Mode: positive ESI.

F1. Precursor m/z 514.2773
462.263 100
337.250 63 C24H33O+
126.021 34 C2H8NO3S+
319.239 23 C24H31+
227.139 20
463.266 18
199.146 17 C15H19+
208.062 16
213.164 14 C16H21+
227.177 11 C17H23+
What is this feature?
The ion is C26H44NO7S+. Likely class: Steroids and steroid derivatives. RT = 4.4 min

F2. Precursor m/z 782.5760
184.075 100
447.297 9
505.341 8 C30H50O4P+
782.575 8 C44H81NO8P+ precursor
117.092 8 C6H13O2+
389.254 8
563.383 8 C33H56O5P+
679.465 7 C39H68O7P+
185.079 7
175.135 6
Best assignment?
C44H81NO8P+; most likely C44H80NO8P as [M+H]+. No structure assigned. Likely class: Glycerophospholipids. RT = 9.7 min

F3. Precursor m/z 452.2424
295.204 100 C21H27O+
157.100 47 C12H13+
327.175 42 C21H27OS+
159.116 39 C12H15+
450.240 36
435.216 29 C24H35O5S+
211.146 27 C16H19+
277.192 26 C21H25+
251.179 26 C19H23+
313.213 25 C21H29O2+
What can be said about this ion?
C24H38NO5S+; most likely C24H37NO5S as [M+H]+. No structure assigned. Likely class: Steroids and steroid derivatives. RT = 3.8 min

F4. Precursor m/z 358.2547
358.254 100 C19H36NO5+ precursor
137.131 96 C10H17+
95.085 86 C7H11+
163.074 65 C10H11O2+
105.033 60 C7H5O+
81.069 51 C6H9+
155.142 44 C10H19O+
133.100 13 C10H13+
156.146 13
144.100 12
Annotation?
Ion formula probably C19H36NO5+. A better scan would help confirm this. RT = 4.7 min

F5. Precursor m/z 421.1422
421.143 100 C19H26NaO9+ precursor
419.232 13
155.107 12 C9H15O2+
149.063 10
305.098 10 C14H18NaO6+
180.989 9
152.996 7
175.146 7
149.098 6
121.097 6
Annotation?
Ion formula probably C19H26NaO9+. A better scan would help confirm this. RT = 4.5 min

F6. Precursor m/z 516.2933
462.263 100 C26H40NO4S+
337.250 88 C24H33O+
126.021 81 C2H8NO3S+
159.116 42 C12H15+
227.141 41 C16H19O+
338.253 34
208.062 33
133.101 31 C10H13+
145.100 31 C11H13+
463.266 27
Identity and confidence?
Tentatively taurohyocholic acid, CC(CCC(=O)NCCS(=O)(=O)O)C1CCC2C3C(O)C(O)C4CC(O)CCC4(C)C3CCC12C (C26H45NO7S, [M+H]+). RT = 4.0 min.
Candidates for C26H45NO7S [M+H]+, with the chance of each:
- taurohyocholic acid, CC(CCC(=O)NCCS(=O)(=O)O)C1CCC2C3C(O)C(O)C4CC(O)CCC4(C)C3CCC12C, p=0.55
- other, p=0.45

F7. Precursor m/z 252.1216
136.075 100 C8H10NO+ tyrosine immonium
119.048 14 C8H7O+
91.054 11 C7H7+ benzyl/tropylium
137.079 6
158.069 3
193.085 2
144.056 2
151.074 2
171.075 2
145.060 2
What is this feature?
[M+H]+ of C13H17NO4, probably CCOC(=O)C(Cc1ccc(O)cc1)NC(C)=O. Likely class: Carboxylic acids and derivatives. RT = 3.3 min.
Candidates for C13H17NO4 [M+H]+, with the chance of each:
- CCOC(=O)C(Cc1ccc(O)cc1)NC(C)=O, p=0.89
- other, p=0.11

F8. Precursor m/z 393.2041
253.192 100 C19H25+
159.115 79 C12H15+
145.100 57 C11H13+
391.205 53
271.202 44
147.114 38
133.098 37
199.145 37
157.098 36
161.130 33 C12H17+
What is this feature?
Ion formula probably C22H33O4S+. RT = 4.6 min.
Candidates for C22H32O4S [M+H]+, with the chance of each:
- C=CCS(=O)(=O)OC1CCC2(C)C(=CCC3C4CCC(=O)C4(C)CCC32)C1, p=0.07
- CC12CCC(O)CC1=CCC1C2CCC2(C)C(=O)CC(SCCC(=O)O)C12, p=0.03
- other, p=0.90

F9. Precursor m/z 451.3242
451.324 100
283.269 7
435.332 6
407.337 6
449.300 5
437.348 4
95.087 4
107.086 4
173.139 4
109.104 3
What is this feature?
Ion formula probably C30H43O3+. A better scan would help confirm this. RT = 8.4 min

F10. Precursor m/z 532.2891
331.224 100 C21H31O3+
295.203 98
452.242 93 C24H38NO5S+
313.213 87
133.085 68 C6H13O3+
435.215 66 C24H35O5S+
126.022 51 C2H8NO3S+
529.267 48
89.060 42 C4H9O2+
335.232 35
What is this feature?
C26H46NO8S+; most likely C26H45NO8S as [M+H]+. No structure assigned. Likely class: Steroids and steroid derivatives. A better scan would help confirm this. RT = 4.0 min.
Candidates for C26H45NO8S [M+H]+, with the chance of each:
- CC(CCC(=O)NCCS(=O)(=O)O)C1CCC2C3C(O)CC4C(O)C(O)CCC4(C)C3CC(O)C12C, p=0.07
- CC(CCC(=O)NCCS(=O)(=O)O)C1CCC2(O)C3C(O)CC4CC(O)CC(O)C4(C)C3CCC12C, p=0.04
- CC(CCC(=O)NCCS(=O)(=O)O)C1CCC2C3C(O)C(O)C4CC(O)CCC4(C)C3CC(O)C12C (in silico), p=0.03
- other, p=0.86

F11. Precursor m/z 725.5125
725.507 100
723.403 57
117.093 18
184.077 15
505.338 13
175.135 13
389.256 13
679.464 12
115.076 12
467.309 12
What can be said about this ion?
Ion formula probably C41H74O8P+. Another ion of the same compound would help confirm this. RT = 9.4 min

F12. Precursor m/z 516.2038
281.223 100 C21H29+
157.100 24 C12H13+
379.190 23 C21H31O4S+
145.100 22 C11H13+
159.116 20 C12H15+
133.100 18 C10H13+
282.227 18
255.208 16 C19H27+
500.209 13
213.162 12 C16H21+
Annotation?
Ion formula probably C24H38NO7S2+. A better scan would help confirm this. RT = 3.7 min

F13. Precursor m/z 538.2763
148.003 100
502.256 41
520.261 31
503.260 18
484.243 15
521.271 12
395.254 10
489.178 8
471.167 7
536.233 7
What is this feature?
[M+Na]+ of C26H45NO7S; probably Taurocholic acid, CC(CCC(=O)NCCS(=O)(=O)O)C1CCC2C3C(O)CC4CC(O)CCC4(C)C3CC(O)C12C or a near isomer. Likely class: Steroids and steroid derivatives. A better scan would help confirm this. RT = 4.4 min.
Candidates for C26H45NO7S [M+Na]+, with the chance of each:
- Taurocholic acid, CC(CCC(=O)NCCS(=O)(=O)O)C1CCC2C3C(O)CC4CC(O)CCC4(C)C3CC(O)C12C, p=0.39
- CC(CCC(=O)NCCS(=O)(=O)O)C1CCC2C3C(O)CC4CC(O)CCC4(C)C3(O)CCC12C, p=0.05
- CC(CCC(=O)NCCS(=O)(=O)O)C1CCC2C3(O)CCC4CC(O)CCC4(C)C3CC(O)C12C, p=0.04
- CC(CCC(=O)NCCS(=O)(=O)O)C1CCC2C3CC(O)C4CC(O)CCC4(C)C3CC(O)C12C, p=0.04
- other, p=0.48

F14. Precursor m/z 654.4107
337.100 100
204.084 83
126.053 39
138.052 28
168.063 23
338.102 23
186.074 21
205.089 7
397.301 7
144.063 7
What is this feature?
C35H60NO10+; most likely C35H59NO10 as [M+H]+. No structure assigned. RT = 5.1 min

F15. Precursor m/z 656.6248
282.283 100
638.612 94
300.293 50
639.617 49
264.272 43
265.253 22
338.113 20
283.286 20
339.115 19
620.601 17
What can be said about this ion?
The ion is C40H82NO5+. RT = 9.3 min

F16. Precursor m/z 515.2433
191.141 100 C13H19O+
513.273 94
133.100 77 C10H13+
137.094 73 C9H13O+
126.021 34
127.039 30 C6H7O3+
89.059 29 C4H9O2+
151.110 27 C10H15O+
149.132 26 C11H17+
121.100 25 C9H13+
Annotation?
C25H39O11+; most likely C25H38O11 as [M+H]+. No structure assigned. RT = 3.9 min.
Candidates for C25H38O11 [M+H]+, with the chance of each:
- CC1=CC(=O)CC(C)(C)C1C=CC(C)OC1OC(CO)C(O)C(OC(=O)CC(C)(O)CC(=O)O)C1O (in silico), p=0.09
- CC1=CC(=O)CC(C)(C)C1C=CC(C)OC1OC(COC(=O)CC(C)(O)CC(=O)O)C(O)C(O)C1O (in silico), p=0.05
- other, p=0.86

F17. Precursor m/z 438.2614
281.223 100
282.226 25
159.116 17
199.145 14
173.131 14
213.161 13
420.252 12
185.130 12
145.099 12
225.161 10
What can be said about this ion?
C24H40NO4S+; most likely C24H39NO4S as [M+H]+. No structure assigned. Much of the strong signal is not assigned to this ion. RT = 4.7 min

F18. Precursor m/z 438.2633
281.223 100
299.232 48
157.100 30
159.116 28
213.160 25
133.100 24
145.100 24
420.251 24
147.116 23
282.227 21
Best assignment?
Ion formula probably C24H40NO4S+. RT = 4.1 min

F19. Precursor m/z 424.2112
239.177 100 C18H23+
285.182 65 C19H25O2+
267.171 51 C19H23O+
257.187 50 C18H25O+
159.116 38 C12H15+
157.100 31 C12H13+
145.100 28 C11H13+
303.196 26
183.115 26 C14H15+
407.187 24 C22H31O5S+
Identity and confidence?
Ion formula probably C22H34NO5S+. RT = 3.8 min

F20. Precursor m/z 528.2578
309.255 100 C23H33+
355.259 89 C24H35O2+
337.249 46 C24H33O+
430.291 43
310.258 27
215.178 25 C16H23+
356.262 24
412.278 21
145.100 17 C11H13+
319.238 16 C24H31+
Annotation?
Ion formula probably C26H42NO8S+. Likely class: Steroids and steroid derivatives. RT = 4.4 min

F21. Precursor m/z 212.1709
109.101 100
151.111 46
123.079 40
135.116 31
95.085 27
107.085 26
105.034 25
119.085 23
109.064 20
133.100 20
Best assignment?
The ion is C13H23O2+. What was isolated is the M+1 isotope of that ion. RT = 3.6 min

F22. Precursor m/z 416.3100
323.269 100 C24H35+
341.279 61
161.130 51 C12H17+
107.084 46 C8H11+
135.115 33 C10H15+
215.176 32
109.099 31 C8H13+
133.099 30
159.114 29
213.160 27
What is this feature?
[M+H-H2O]+ of C26H43NO4; probably Glycolithocholic acid, CC(CCC(=O)NCC(=O)O)C1CCC2C3CCC4CC(O)CCC4(C)C3CCC12C or a near isomer. RT = 5.2 min.
Candidates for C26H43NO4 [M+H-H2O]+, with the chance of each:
- Glycolithocholic acid, CC(CCC(=O)NCC(=O)O)C1CCC2C3CCC4CC(O)CCC4(C)C3CCC12C, p=0.22
- other, p=0.78

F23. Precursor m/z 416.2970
416.297 100 C22H42NO6+ precursor
85.028 19 C4H5O2+
135.116 18 C10H15+
121.101 16 C9H13+
109.102 12 C8H13+
144.099 12
123.116 12 C9H15+
237.182 11 C15H25O2+
125.059 11 C7H9O2+
191.178 10 C14H23+
Best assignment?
Ion formula probably C22H42NO6+. A better scan would help confirm this. RT = 4.1 min

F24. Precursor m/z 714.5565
262.255 100 C18H32N+
117.092 24 C6H13O2+
263.259 24
516.481 18 C34H62NO2+
534.493 18 C34H64NO3+
108.088 17
447.295 16 C23H43O8+
505.343 16
467.313 15
409.269 14
Best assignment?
Likely the lipid HexCer 34:2;O3 (C40H75NO9, [M+H]+). RT = 9.5 min

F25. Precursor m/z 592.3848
133.086 100 C6H13O3+
592.386 60 C26H58NO13+ precursor
89.060 48 C4H9O2+
177.111 45 C8H17O4+
547.333 33 C24H51O13+
337.100 27 C9H21O13+
307.148 19
279.118 11
548.328 11 C23H50NO13+
221.137 9 C10H21O5+
What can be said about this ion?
Ion formula probably C26H58NO13+. A better scan would help confirm this. RT = 3.3 min.
Candidates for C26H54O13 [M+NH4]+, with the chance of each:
- CCOCCOCCOCCOCCOCCOCCOCCOCCOCCOCCOCCOCCO, p=0.27
- OCCOCCOCCOCCOCCOCCCCOCCOCCOCCOCCOCCOCCO, p=0.03
- other, p=0.70

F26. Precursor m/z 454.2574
297.218 100 C21H29O+
253.193 45 C19H25+
279.208 37 C21H27+
451.265 27
315.227 24
159.115 22 C12H15+
298.220 20
454.261 20 C24H40NO5S+ precursor
145.100 18 C11H13+
280.212 16
Identity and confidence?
Ion formula probably C24H40NO5S+. A better scan would help confirm this. RT = 4.2 min

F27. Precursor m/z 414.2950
149.058 100 C9H9O2+
339.264 30
414.292 29
321.253 25
135.115 18 C10H15+
161.131 17 C12H17+
133.100 15 C10H13+
147.115 15 C11H15+
121.101 14 C9H13+
105.033 14 C7H5O+
What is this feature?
[M+H-2H2O]+ of C26H43NO5; probably glycodeoxycholic acid, CC(CCC(=O)NCC(=O)O)C1CCC2C3CCC4CC(O)CCC4(C)C3CC(O)C12C or a near isomer. RT = 4.8 min.
Candidates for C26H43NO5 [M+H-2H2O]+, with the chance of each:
- glycodeoxycholic acid, CC(CCC(=O)NCC(=O)O)C1CCC2C3CCC4CC(O)CCC4(C)C3CC(O)C12C, p=0.18
- Glycoursodeoxycholic acid, CC(CCC(=O)NCC(=O)O)C1CCC2C3C(O)CC4CC(O)CCC4(C)C3CCC12C, p=0.07
- Glycohyodeoxycholic acid, CC(CCC(=O)NCC(=O)O)C1CCC2C3CC(O)C4CC(O)CCC4(C)C3CCC12C, p=0.04
- other, p=0.71

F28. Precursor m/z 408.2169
269.188 100 C19H25O+
241.193 78 C18H25+
159.116 60 C12H15+
251.178 47 C19H23+
145.100 29 C11H13+
105.070 28 C8H9+
133.100 24 C10H13+
131.085 23 C10H11+
175.110 20 C12H15O+
157.100 20 C12H13+
What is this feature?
Ion formula probably C22H34NO4S+. RT = 4.0 min

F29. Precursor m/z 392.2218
253.193 100 C19H25+
159.116 55 C12H15+
157.100 34 C12H13+
271.205 31 C19H27O+
145.100 21 C11H13+
171.115 20 C13H15+
197.131 20 C15H17+
199.147 19 C15H19+
143.085 16 C11H11+
254.197 14
What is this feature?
Ion formula probably C22H34NO3S+. RT = 4.0 min

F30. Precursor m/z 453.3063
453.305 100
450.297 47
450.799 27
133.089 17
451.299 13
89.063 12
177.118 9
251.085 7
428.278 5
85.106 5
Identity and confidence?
Ion formula probably C22H45O9+. This spectrum alone may not be enough to confirm it. Much of the strong signal is not assigned to this ion. RT = 7.3 min

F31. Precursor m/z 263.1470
125.095 100 C8H13O+
97.101 80 C7H13+
83.086 42 C6H11+
189.110 38 C9H17O4+
107.085 37 C8H11+
227.126 27 C12H19O4+
171.100 22 C9H15O3+
81.070 18 C6H9+
135.079 17 C9H11O+
245.137 15 C12H21O5+
Which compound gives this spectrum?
Likely the lipid MG 9:1;O2 (C12H22O6, [M+H]+). RT = 3.4 min

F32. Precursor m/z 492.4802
236.238 100 C16H30N+
264.270 94 C18H34N+
265.272 19
254.249 17 C16H32NO+
237.240 17
282.282 14 C18H36NO+
224.238 10 C15H30N+
252.271 9 C17H34N+
336.805 8
318.793 5
What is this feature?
Tentatively the lipid Cer 32:1;O2 (C32H63NO3, [M+H-H2O]+). RT = 10.3 min

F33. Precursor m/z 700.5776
264.270 100 C18H34N+
265.274 19
520.512 16 C34H66NO2+
282.281 15 C18H36NO+
252.271 12 C17H34N+
682.567 9 C40H76NO7+
521.516 6
502.504 5
683.569 3
490.504 3
Identity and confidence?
Tentatively the lipid HexCer 34:1;O2 (C40H77NO8, [M+H]+). RT = 10.0 min

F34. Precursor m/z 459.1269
208.028 100
182.048 92
327.086 52
209.030 10
175.119 10 C6H15N4O2+
328.089 8
183.049 7
210.024 5
441.244 5
284.164 5
Best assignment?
[M+H]+ of C16H22N6O8S, probably CSc1nc(NC(=O)NC(C(=O)O)C(C)O)c2ncn(C3OC(CO)C(O)C3O)c2n1. Likely class: Purine nucleosides. RT = 2.8 min.
Candidates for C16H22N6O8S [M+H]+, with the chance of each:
- CSc1nc(NC(=O)NC(C(=O)O)C(C)O)c2ncn(C3OC(CO)C(O)C3O)c2n1, p=0.73
- other, p=0.27

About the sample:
Species: Homo sapiens
Mass spectrometer: maXis
Preparation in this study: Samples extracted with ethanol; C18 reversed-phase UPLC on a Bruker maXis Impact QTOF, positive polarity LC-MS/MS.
Material: feces
Clinical group: healthy late preterm infant
Method: C18 RP-UPLC maXis Impact positive mode
Tags: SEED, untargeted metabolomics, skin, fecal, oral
